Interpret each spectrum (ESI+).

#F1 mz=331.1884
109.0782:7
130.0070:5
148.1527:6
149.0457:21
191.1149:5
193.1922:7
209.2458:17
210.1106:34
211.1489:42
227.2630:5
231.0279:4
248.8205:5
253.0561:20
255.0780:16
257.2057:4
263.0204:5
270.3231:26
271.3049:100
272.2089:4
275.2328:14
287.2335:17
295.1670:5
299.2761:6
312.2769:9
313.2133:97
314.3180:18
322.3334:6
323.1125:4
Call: Best ion formula, uncertain: C18H28NaO4+. Some main peaks are unassigned, so the spectrum may be mixed. tR 11.2 min.

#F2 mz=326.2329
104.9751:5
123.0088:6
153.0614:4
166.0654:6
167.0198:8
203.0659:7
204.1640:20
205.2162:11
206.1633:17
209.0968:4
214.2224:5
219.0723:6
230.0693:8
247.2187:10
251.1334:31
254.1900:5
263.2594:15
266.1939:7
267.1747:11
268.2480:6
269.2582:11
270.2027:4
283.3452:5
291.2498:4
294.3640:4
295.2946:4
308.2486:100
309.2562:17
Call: Best ion formula, uncertain: C18H32NO4+. Some main peaks are unassigned, so the spectrum may be mixed. tR 11.5 min.

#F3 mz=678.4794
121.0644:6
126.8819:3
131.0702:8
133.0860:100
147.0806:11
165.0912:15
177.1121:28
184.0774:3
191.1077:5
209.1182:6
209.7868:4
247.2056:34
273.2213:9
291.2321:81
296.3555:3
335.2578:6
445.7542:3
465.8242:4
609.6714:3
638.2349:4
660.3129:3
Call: Tentatively CCCCCCCCCc1ccc(OCCOCCOCCOCCOCCOCCOCCOCCOCCOCCO)cc1 or a related isomer (C35H64O11, [M+NH4]+). tR 14.2 min.
Peaks: 121.0644 C8H9O+; 131.0702 C6H11O3+; 133.0860 C6H13O3+; 147.0806 C10H11O+; 165.0912 C10H13O2+; 177.1121 C8H17O4+; 191.1077 C12H15O2+; 209.1182 C12H17O3+; 247.2056 C17H27O+; 273.2213 C19H29O+; 291.2321 C19H31O2+; 335.2578 C21H35O3+
Ranked candidates for C35H64O11 [M+NH4]+: CCCCCCCCCc1ccc(OCCOCCOCCOCCOCCOCCOCCOCCOCCOCCO)cc1, p=0.34; CC(C)CC(C)CC(C)c1ccc(OCCOCCOCCOCCOCCOCCOCCOCCOCCOCCO)cc1, p=0.06; CCC(C)CCC(CC)c1ccc(OCCOCCOCCOCCOCCOCCOCCOCCOCCOCCO)cc1, p=0.06; CCCCCCC(C)(C)c1ccc(OCCOCCOCCOCCOCCOCCOCCOCCOCCOCCO)cc1, p=0.04; CC(C)CCCCCCc1ccc(OCCOCCOCCOCCOCCOCCOCCOCCOCCOCCO)cc1, p=0.03; something else, p=0.47

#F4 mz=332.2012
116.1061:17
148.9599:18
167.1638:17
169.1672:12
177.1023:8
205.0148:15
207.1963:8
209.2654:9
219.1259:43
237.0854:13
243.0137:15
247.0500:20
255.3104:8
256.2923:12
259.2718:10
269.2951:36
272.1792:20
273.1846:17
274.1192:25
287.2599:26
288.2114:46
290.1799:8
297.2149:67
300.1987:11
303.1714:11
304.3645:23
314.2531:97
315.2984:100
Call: Precursor loses CO2 to 288.2114, C2H4O2 to 272.1792. tR 14.5 min.

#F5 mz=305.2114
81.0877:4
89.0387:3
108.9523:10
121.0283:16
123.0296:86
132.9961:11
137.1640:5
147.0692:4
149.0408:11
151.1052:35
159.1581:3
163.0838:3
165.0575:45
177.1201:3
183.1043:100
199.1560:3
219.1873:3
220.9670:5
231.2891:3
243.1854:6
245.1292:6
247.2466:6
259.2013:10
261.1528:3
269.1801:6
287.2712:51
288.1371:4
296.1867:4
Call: Ion formula C19H29O3+; adduct and structure open. This scan alone may not settle the call. Some main peaks are unassigned, so the spectrum may be mixed. tR 15.0 min.

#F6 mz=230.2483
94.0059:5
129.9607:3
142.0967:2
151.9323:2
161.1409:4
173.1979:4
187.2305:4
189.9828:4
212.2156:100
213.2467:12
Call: Best ion formula, uncertain: C14H32NO+. tR 17.5 min.

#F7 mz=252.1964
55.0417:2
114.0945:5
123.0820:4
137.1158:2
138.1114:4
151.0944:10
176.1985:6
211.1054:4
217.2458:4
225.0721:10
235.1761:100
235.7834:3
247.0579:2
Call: Best ion formula, uncertain: C15H26NO2+. This scan alone may not settle the call. Some main peaks are unassigned, so the spectrum may be mixed. tR 17.9 min.

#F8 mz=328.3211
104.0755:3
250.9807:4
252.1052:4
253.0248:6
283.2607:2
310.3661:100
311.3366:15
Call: Ion formula C20H42NO2+; adduct and structure open. Some main peaks are unassigned, so the spectrum may be mixed. tR 18.8 min.

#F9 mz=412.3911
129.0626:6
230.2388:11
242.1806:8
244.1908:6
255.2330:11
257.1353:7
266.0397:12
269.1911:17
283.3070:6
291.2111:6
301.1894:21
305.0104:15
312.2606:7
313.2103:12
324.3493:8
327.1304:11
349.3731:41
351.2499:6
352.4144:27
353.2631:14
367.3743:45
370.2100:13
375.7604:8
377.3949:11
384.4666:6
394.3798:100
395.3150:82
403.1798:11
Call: Precursor loses H2O to 394.3798. tR 20.2 min.

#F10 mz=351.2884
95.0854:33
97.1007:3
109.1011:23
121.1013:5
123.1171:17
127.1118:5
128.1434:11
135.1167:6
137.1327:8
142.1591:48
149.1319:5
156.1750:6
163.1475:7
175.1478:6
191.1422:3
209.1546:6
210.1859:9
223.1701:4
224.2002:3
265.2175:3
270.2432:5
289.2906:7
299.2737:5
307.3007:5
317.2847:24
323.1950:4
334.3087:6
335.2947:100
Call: Best ion formula, uncertain: C22H39O3+. tR 20.3 min.

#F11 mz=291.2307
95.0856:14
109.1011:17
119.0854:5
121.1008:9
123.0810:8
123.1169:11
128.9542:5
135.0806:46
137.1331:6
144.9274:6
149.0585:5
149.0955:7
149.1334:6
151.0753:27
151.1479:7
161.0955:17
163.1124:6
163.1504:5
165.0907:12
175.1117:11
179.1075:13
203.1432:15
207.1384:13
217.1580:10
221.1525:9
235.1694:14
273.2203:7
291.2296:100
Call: Precursor loses H2O to 273.2203. Candidate ion formulas, none certain: C19H31O2+ (score 0.84, explains 97%). Assuming C19H31O2+: peaks explained: 273.2203 C19H29O+, 235.1694 C15H23O2+, 221.1525 C14H21O2+, 217.1580 C15H21O+, 207.1384 C13H19O2+, 203.1432 C14H19O+, 179.1075 C11H15O2+, 175.1117 C12H15O+, 165.0907 C10H13O2+, 163.1124 C11H15O+, 161.0955 C11H13O+, 151.1479 C11H19+, 151.0753 C9H11O2+, 149.1334 C11H17+, 149.0955 C10H13O+, 137.1331 C10H17+, 135.0806 C9H11O+, 123.1169 C9H15+, 123.0810 C8H11O+, 121.1008 C9H13+, 119.0854 C9H11+, 109.1011 C8H13+, 95.0856 C7H11+. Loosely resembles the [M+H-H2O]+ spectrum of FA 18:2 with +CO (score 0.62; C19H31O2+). tR 21.1 min.

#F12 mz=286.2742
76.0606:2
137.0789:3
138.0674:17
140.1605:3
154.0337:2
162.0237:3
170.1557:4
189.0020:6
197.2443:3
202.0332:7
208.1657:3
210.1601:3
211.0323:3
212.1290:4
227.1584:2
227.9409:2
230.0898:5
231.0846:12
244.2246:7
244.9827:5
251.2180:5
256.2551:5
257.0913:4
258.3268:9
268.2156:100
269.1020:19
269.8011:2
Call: Best ion formula, uncertain: C17H36NO2+. Some main peaks are unassigned, so the spectrum may be mixed. tR 21.2 min.

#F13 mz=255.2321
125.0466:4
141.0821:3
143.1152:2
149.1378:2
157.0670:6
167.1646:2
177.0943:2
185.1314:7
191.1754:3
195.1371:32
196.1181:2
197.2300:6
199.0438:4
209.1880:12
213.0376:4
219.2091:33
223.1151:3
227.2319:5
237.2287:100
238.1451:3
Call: Best ion formula, uncertain: C16H31O2+. Some main peaks are unassigned, so the spectrum may be mixed. tR 22.8 min.

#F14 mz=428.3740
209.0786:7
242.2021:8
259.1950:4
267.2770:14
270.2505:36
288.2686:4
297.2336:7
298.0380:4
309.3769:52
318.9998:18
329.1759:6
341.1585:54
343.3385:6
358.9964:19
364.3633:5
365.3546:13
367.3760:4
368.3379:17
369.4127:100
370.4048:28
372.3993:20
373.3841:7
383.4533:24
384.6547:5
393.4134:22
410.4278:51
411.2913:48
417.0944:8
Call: Best ion formula, uncertain: C25H50NO4+. Some main peaks are unassigned, so the spectrum may be mixed. tR 25.8 min.

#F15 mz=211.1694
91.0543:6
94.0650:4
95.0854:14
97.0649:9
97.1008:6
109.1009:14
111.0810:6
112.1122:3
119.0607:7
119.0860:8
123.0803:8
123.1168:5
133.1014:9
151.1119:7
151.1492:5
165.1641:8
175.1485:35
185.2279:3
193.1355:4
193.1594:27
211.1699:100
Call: Likely formula C13H22O2 ([M+H]+, ion C13H23O2+). tR 26.2 min.
Peaks: 91.0543 C7H7+ loss of C6H16O2; 95.0854 C7H11+ loss of C6H12O2; 97.0649 C6H9O+ loss of C7H14O; 97.1008 C7H13+ loss of C6H10O2; 109.1009 C8H13+ loss of C5H10O2; 111.0810 C7H11O+ loss of C6H12O; 123.0803 C8H11O+ loss of C5H12O; 123.1168 C9H15+ loss of C4H8O2; 133.1014 C10H13+ loss of C3H10O2; 151.1119 C10H15O+ loss of C3H8O; 151.1492 C11H19+ loss of C2H4O2; 165.1641 C12H21+ loss of CH2O2; 175.1485 C13H19+ loss of 2 H2O; 193.1594 C13H21O+ loss of H2O; 211.1699 precursor

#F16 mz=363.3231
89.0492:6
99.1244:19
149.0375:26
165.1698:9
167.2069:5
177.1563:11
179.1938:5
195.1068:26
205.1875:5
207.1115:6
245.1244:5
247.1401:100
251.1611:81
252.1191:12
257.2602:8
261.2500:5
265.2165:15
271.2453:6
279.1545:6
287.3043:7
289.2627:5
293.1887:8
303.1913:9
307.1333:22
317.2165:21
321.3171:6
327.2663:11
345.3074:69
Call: Best ion formula, uncertain: C22H44NaO2+. This scan alone may not settle the call. Some main peaks are unassigned, so the spectrum may be mixed. tR 27.9 min.

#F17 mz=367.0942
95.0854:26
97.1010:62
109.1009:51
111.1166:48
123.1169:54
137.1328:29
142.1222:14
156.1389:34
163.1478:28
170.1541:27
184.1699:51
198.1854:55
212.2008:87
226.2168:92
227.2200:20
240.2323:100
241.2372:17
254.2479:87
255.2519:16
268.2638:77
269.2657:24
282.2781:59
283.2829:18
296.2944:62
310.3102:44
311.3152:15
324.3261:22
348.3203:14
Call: Best ion formula, uncertain: C19H20KO5+. tR 28.3 min.

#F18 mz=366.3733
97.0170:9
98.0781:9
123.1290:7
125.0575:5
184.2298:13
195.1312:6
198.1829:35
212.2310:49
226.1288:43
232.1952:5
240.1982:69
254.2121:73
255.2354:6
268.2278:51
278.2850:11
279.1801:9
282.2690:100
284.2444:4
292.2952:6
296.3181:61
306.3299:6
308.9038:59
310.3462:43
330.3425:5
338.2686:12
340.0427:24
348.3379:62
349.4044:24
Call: Ion formula C24H48NO+; adduct and structure open. This scan alone may not settle the call. Some main peaks are unassigned, so the spectrum may be mixed. tR 28.4 min.

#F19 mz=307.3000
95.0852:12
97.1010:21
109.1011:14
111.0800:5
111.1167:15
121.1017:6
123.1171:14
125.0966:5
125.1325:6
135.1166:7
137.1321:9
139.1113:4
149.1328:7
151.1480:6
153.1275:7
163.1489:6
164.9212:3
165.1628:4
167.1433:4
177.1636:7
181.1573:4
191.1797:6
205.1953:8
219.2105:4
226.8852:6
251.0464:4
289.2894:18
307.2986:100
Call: Ion formula C21H39O+; adduct and structure open. tR 30.0 min.
Peaks: 95.0852 C7H11+; 97.1010 C7H13+; 109.1011 C8H13+ loss of C13H26O; 111.0800 C7H11O+ loss of C14H28; 111.1167 C8H15+ loss of C13H24O; 121.1017 C9H13+ loss of C12H26O; 123.1171 C9H15+ loss of C12H24O; 125.0966 C8H13O+ loss of C13H26; 125.1325 C9H17+ loss of C12H22O; 135.1166 C10H15+ loss of C11H24O; 137.1321 C10H17+ loss of C11H22O; 139.1113 C9H15O+ loss of C12H24; 149.1328 C11H17+ loss of C10H22O; 151.1480 C11H19+ loss of C10H20O; 153.1275 C10H17O+ loss of C11H22; 163.1489 C12H19+ loss of C9H20O; 167.1433 C11H19O+ loss of C10H20; 177.1636 C13H21+ loss of C8H18O; 191.1797 C14H23+ loss of C7H16O; 205.1953 C15H25+ loss of C6H14O; 219.2105 C16H27+ loss of C5H12O; 289.2894 C21H37+ loss of H2O; 307.2986 precursor

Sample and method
Species: Homo sapiens
Instrument: LTQ Orbitrap Velos
Method: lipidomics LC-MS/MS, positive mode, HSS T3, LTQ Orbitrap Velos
Treatment: mock infection (no virus)
Material: primary lung fibroblasts
Time: 0 h
Project: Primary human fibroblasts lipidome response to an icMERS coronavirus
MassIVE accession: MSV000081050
